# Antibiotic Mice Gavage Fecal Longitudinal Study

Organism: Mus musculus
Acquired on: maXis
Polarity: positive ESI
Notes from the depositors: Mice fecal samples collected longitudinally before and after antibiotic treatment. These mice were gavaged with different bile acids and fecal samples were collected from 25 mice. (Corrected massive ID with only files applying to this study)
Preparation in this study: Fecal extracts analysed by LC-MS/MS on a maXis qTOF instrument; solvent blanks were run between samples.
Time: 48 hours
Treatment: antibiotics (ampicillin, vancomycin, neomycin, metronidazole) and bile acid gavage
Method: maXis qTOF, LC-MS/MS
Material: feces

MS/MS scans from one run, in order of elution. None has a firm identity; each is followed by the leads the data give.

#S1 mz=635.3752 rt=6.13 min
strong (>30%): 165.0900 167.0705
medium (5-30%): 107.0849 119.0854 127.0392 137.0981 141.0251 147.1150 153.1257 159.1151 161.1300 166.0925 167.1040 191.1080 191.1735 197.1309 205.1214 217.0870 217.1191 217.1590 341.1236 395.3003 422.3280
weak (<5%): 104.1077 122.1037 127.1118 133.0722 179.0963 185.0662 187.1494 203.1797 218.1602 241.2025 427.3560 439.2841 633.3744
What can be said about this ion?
By mass alone: 167.0705 C9H11O3+, 127.0392 C6H7O3+, 119.0854 C9H11+, 107.0849 C8H11+.

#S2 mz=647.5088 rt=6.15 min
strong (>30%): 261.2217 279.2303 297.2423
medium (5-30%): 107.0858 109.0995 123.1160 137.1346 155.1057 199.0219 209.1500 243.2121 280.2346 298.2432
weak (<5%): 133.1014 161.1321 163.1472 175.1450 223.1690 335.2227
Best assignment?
Ion formula probably C36H71O9+.

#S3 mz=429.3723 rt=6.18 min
strong (>30%): 165.0904 [C10H13O2+]
medium (5-30%): 95.0856 [C7H11+] 109.1034 135.0807 [C9H11O+] 137.0953 [C9H13O+] 163.0747 [C10H11O2+] 166.0940 205.1200 268.2247
weak (<5%): 117.0655 129.0100 134.0615 176.1556 177.0904 [C11H13O2+] 179.1047 185.1473 211.2059 [C14H27O+]
Identity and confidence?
Likely formula C29H48O2 ([M+H]+, ion C29H49O2+).
Ranked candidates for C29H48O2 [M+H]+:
Cc1c(C)c2c(c(C)c1O)CCC(C)(C=CCC(C)CCCC(C)CCCC(C)C)O2 19%
Cc1c(C)c2c(c(C)c1O)CCC(C)(CCCC(C)CCCC(C)CCC1CC1C)O2 5%
C=C(C)C(CCC(C)CCCC(C)C)CCC1(C)CCc2c(C)c(O)c(C)c(C)c2O1 4%
CCCCCCCCCCCCCC=CCC1(C)CCc2c(C)c(O)c(C)c(C)c2O1 3%
none of these 69%

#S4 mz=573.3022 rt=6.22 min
strong (>30%): 313.2738 [C19H37O3+]
medium (5-30%): 98.9849 [H4O4P+] 155.0108 [C3H8O5P+] 314.2776
weak (<5%): 239.2378
Identity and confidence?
Likely the lipid LPI 16:0 (C25H49O12P, [M+H]+).

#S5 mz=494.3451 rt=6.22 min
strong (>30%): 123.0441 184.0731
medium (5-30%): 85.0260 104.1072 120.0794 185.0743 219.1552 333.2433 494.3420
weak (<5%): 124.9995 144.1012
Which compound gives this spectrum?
By mass alone: 123.0441 C7H7O2+, 104.1072 C5H14NO+. Commonly read as 104.1072 (choline), though other structures fit.

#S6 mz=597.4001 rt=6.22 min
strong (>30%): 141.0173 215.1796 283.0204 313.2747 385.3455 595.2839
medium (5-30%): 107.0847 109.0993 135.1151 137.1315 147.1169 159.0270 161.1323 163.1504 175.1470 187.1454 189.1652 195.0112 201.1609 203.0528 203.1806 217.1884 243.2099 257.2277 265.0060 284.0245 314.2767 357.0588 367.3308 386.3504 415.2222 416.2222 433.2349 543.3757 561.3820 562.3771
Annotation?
Ion formula probably C33H57O9+. This scan alone may not settle the call.

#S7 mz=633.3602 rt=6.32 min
strong (>30%): 457.3283 [C27H46NaO4+ (loss of C6H8O6)]
medium (5-30%): 82.0752 95.0864 [C7H11+] 151.0758 [C9H11O2+] 175.0175 177.0561 185.1335 199.0236 [C8H7O6+] 205.1507 231.2146 271.1942 423.3242 458.3315 459.3382 460.3388 631.3814 633.3674 [C33H54NaO10+ precursor]
weak (<5%): 123.0471 135.1228 137.0568 [C6H10NaO2+] 159.1191 171.1153 189.1243 [C11H18NaO+] 206.0653 235.1664 [C13H24NaO2+] 239.1640 [C14H23O3+] 243.1575 [C11H24NaO4+] 251.1928 278.2122 298.1812 323.0594 324.2124 346.2851 457.2208 [C24H34NaO7+ (loss of C9H20O3)] 460.2951 497.3762
Annotation?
Likely formula C33H54O10 ([M+Na]+, ion C33H54NaO10+).

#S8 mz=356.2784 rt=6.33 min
strong (>30%): 85.0283 [C4H5O2+]
medium (5-30%): 91.0548 [C7H7+] 95.0871 103.0410 107.0859 [C8H11+] 133.0969 144.1053 145.1031 146.1094 356.2782 [C20H38NO4+ precursor]
weak (<5%): 86.0347 108.0863 121.1030 139.1110 [C9H15O+] 162.1153 182.0934 337.2005
Best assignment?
Ion formula probably C20H38NO4+.
